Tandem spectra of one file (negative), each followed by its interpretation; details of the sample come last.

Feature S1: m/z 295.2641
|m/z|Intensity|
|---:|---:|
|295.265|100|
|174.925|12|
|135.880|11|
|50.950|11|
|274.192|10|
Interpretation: Composition C19H35O2-; not identified further. A better scan would help confirm this. The spectrum may be mixed. Retention time: 210 s. CE 30.

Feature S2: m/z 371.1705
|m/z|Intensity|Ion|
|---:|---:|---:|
|59.014|100|C2H3O2-|
|87.008|37|C3H3O3-|
|353.040|36||
|337.280|29||
|112.983|26||
Interpretation: Best ion formula, uncertain: C18H27O8-. The spectrum may be mixed. Retention time: 210 s. CE 30.

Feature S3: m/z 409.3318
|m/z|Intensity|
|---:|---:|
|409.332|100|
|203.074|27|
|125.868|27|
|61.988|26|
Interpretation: Best ion formula, uncertain: C25H45O4-. A better scan would help confirm this. The spectrum may be mixed. Retention time: 210 s. CE 30.

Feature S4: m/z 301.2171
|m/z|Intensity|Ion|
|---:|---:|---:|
|301.217|100|C20H29O2- precursor|
|59.014|59|C2H3O2-|
|257.227|27|C19H29- (CO2 lost)|
|87.009|22||
|223.834|11||
|99.046|10||
|150.132|10||
|149.042|9||
Interpretation: Likely formula C20H30O2 ([M-H]-, ion C20H29O2-). The spectrum may be mixed. Retention time: 210 s. CE 30.

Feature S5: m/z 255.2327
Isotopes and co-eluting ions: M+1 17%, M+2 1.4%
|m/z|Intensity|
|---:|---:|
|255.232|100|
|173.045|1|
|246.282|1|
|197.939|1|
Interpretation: Best ion formula, uncertain: C16H31O2-. A better scan would help confirm this. Retention time: 210 s. CE 30.

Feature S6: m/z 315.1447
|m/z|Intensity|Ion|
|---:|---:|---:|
|59.014|100|C2H3O2-|
|87.009|31|C3H3O3-|
|113.060|15|C6H9O2-|
|96.020|14||
|75.898|13||
|87.046|12|C4H7O2-|
Interpretation: Composition C15H23O7-; not identified further. A better scan would help confirm this. The spectrum may be mixed. Retention time: 210 s. CE 30.

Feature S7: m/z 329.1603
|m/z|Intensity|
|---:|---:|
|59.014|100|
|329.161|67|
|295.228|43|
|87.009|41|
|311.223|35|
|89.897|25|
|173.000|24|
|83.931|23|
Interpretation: Best ion formula, uncertain: C16H25O7-. A better scan would help confirm this. The spectrum may be mixed. Retention time: 210 s. CE 30.

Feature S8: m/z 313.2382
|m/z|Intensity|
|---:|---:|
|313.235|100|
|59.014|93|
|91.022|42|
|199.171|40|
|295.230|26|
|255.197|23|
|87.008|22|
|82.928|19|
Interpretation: Not annotated. The spectrum may be mixed. Retention time: 211 s. CE 30.

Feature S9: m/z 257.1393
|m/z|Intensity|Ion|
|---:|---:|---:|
|257.141|100|C13H21O5- precursor|
|155.071|39|C8H11O3- (C5H10O2 lost)|
|87.009|30|C3H3O3- (C10H18O2 lost)|
|57.035|28|C3H5O-|
|195.176|28||
|99.101|26||
|106.930|26||
Interpretation: Composition C13H21O5-; not identified further. A better scan would help confirm this. The spectrum may be mixed. Retention time: 211 s. CE 30.

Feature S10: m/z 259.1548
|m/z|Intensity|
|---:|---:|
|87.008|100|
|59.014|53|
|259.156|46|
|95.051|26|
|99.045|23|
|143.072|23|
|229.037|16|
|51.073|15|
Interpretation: Not annotated. The spectrum may be mixed. Retention time: 211 s. CE 30.

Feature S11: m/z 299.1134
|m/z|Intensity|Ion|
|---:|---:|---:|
|217.004|100||
|59.014|69|C2H3O2-|
|87.009|52|C3H3O3-|
|73.030|27|C3H5O2-|
Interpretation: Composition C14H19O7-; not identified further. A better scan would help confirm this. The spectrum may be mixed. Retention time: 211 s. CE 30.

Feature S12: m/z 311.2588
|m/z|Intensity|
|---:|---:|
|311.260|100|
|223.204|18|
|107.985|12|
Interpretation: Composition C19H35O3-; not identified further. A better scan would help confirm this. The spectrum may be mixed. Retention time: 211 s. CE 30.

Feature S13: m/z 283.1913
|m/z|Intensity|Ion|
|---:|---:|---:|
|283.192|100|C16H27O4- precursor|
|239.202|42|C15H27O2- (CO2 lost)|
|265.183|38||
|87.031|29||
|87.009|28|C3H3O3- (C13H24O lost)|
|67.991|27|C3O2-•|
Interpretation: Likely formula C16H28O4 ([M-H]-, ion C16H27O4-). The spectrum may be mixed. Retention time: 211 s. CE 30.
Candidates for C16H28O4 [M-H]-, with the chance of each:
- Koninginin A, CCCCCCC1OC23OC1CCC2C(O)CCC3O, p=0.06
- other, p=0.94

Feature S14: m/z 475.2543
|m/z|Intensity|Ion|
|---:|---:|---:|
|59.014|100|C2H3O2-|
Interpretation: Composition C23H39O10-; not identified further. A better scan would help confirm this. The spectrum may be mixed. Retention time: 211 s. CE 30.

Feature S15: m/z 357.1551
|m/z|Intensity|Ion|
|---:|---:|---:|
|59.014|100|C2H3O2-|
|87.009|46|C3H3O3-|
|143.072|30|C7H11O3-|
|338.073|23||
|51.049|20||
Interpretation: Best ion formula, uncertain: C17H25O8-. The spectrum may be mixed. Retention time: 211 s. CE 30.

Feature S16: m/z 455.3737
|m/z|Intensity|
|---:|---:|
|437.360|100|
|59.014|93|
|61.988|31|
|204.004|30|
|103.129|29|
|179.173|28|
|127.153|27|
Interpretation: Composition C27H51O5-; not identified further. A better scan would help confirm this. The spectrum may be mixed. Retention time: 211 s. CE 30.

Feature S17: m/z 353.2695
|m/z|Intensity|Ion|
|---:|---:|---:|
|353.266|100|C21H37O4- precursor|
|59.014|42|C2H3O2-|
|163.099|29||
Interpretation: Composition C21H37O4-; not identified further. A better scan would help confirm this. The spectrum may be mixed. Retention time: 211 s. CE 30.

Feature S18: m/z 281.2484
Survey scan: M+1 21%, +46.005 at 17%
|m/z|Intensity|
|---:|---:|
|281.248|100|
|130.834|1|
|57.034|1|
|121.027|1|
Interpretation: Best ion formula, uncertain: C18H33O2-. May be an in-source fragment. Retention time: 212 s. CE 30.

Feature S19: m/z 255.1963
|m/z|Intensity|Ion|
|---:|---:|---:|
|255.196|100|C15H27O3- precursor|
|87.009|5|C3H3O3- (C12H24 lost)|
|242.059|4||
Interpretation: Composition C15H27O3-; not identified further. A better scan would help confirm this. The spectrum may be mixed. Retention time: 212 s. CE 30.

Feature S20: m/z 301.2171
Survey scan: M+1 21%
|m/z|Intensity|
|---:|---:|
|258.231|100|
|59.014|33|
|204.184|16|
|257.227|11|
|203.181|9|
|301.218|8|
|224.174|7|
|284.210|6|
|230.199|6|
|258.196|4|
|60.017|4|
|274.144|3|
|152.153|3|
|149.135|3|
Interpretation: Composition C20H29O2-; not identified further. A better scan would help confirm this. Some main peaks are unassigned, so the spectrum may be mixed. Retention time: 212 s. CE 30.

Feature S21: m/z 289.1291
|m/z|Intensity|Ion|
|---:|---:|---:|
|59.014|100|C2H3O2-|
|289.129|21|C13H21O7- precursor|
|97.066|17|C6H9O- (C7H12O6 lost)|
|57.034|15|C3H5O-|
|113.061|15|C6H9O2- (C7H12O5 lost)|
|232.867|13||
|52.021|13||
Interpretation: Best ion formula, uncertain: C13H21O7-. The spectrum may be mixed. Retention time: 212 s. CE 30.

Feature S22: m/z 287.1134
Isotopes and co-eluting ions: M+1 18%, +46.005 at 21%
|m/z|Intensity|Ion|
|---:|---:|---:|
|59.014|100|C2H3O2-|
|287.114|18|C13H19O7- precursor|
|227.973|14||
|203.975|11||
|241.229|10||
|105.108|9||
|176.159|9||
Interpretation: Composition C13H19O7-; not identified further. A better scan would help confirm this. Retention time: 212 s. CE 30.

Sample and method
Sample origin: Caenorhabditis elegans
MS platform: Thermo Orbitrap ID-X Tribrid
Medium: NGM plates with OP50, 51 mM NaCl
Time: day 1 adult
Genotype: wild type
Method: negative mode lipidomics, C18
Material: whole worms (day 1 adults)
Sample metadata: sample source: C.Elegans tissue
Study: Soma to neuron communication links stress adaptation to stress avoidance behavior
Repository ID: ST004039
